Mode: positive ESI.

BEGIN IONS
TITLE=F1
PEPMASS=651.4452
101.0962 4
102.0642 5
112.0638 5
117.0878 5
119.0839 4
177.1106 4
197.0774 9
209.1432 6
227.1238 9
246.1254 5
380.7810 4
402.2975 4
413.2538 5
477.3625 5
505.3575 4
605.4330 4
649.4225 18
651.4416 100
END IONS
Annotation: Tentative composition C35H64NaO9+. This ion alone may not settle the call. Eluted at 8.0 min.

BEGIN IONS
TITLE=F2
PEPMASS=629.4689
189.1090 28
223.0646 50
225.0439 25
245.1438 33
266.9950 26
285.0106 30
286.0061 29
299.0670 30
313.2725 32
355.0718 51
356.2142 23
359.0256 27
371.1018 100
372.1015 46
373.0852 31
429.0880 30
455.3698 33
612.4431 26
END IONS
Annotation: Neutral losses: NH3 to 612.4431. Eluted at 8.0 min.

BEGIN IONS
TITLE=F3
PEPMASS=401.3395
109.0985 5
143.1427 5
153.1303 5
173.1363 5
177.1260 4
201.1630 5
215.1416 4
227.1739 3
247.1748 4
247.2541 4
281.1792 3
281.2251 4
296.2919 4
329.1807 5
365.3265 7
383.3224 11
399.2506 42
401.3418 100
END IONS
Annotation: Tentative composition C27H45O2+. A better scan would help confirm this. Eluted at 8.0 min.

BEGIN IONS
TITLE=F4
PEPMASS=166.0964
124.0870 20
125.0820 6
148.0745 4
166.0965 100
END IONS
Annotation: Neutral losses: C2H2O to 124.0870. Tentative composition C8H12N3O+. A better scan would help confirm this. Confidence 0.76. Eluted at 8.0 min.
Chance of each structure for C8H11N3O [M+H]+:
- N-(4,6-dimethylpyrimidin-2-yl)acetamide, CC(=O)Nc1nc(C)cc(C)n1 0.25
- N-(2,4-diaminophenyl)acetamide, CC(=O)Nc1ccc(N)cc1N 0.04
- something else 0.71

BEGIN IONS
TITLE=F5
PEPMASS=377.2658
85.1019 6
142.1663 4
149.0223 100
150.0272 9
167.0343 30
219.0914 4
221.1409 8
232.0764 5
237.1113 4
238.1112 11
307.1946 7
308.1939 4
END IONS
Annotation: Tentative composition C23H37O4+. A better scan would help confirm this. Confidence 0.73. Eluted at 8.0 min.
Chance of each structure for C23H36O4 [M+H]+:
- 2-O-decan-2-yl 1-O-pentyl benzene-1,2-dicarboxylate, CCCCCCCCC(C)OC(=O)c1ccccc1C(=O)OCCCCC 0.09
- 2-pentadecan-2-yloxycarbonylbenzoic acid, CCCCCCCCCCCCCC(C)OC(=O)c1ccccc1C(=O)O 0.06
- 2-(2,12-dimethyltridecan-3-yloxycarbonyl)benzoic acid, CC(C)CCCCCCCCC(OC(=O)c1ccccc1C(=O)O)C(C)C 0.05
- 2-(3,12-dimethyltridecan-4-yloxycarbonyl)benzoic acid, CCC(C)C(CCCCCCCC(C)C)OC(=O)c1ccccc1C(=O)O 0.05
- 2-(13-methyltetradecoxycarbonyl)benzoic acid, CC(C)CCCCCCCCCCCCOC(=O)c1ccccc1C(=O)O 0.04
- something else 0.71

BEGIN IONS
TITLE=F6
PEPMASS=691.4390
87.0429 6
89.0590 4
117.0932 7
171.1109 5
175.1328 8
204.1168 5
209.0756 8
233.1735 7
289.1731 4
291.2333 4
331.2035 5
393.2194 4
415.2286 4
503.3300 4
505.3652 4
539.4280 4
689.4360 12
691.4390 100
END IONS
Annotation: Small ions: 89.0590 C4H9O2+, 87.0429 C4H7O2+. Eluted at 8.0 min.

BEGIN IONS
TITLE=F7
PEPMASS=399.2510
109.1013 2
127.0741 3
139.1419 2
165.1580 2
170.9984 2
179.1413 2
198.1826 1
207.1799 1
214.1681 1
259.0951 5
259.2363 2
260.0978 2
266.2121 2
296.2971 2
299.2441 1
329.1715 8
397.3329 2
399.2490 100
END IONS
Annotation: Tentative composition C23H36NaO4+. A better scan would help confirm this. Eluted at 8.0 min.

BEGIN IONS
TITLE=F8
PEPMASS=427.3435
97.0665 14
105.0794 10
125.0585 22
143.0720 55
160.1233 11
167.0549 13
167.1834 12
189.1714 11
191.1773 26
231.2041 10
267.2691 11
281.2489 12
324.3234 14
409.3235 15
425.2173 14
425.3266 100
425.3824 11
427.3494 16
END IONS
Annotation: Tentative composition C25H47O5+. A better scan would help confirm this. Eluted at 8.1 min.

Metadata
Organism or sample type: Homo sapiens
Instrument: maXis
Preparation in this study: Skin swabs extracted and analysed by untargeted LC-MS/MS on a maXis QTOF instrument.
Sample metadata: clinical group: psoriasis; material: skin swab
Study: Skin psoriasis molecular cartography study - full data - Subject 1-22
Tags: Skin, Psoriasis
Accession: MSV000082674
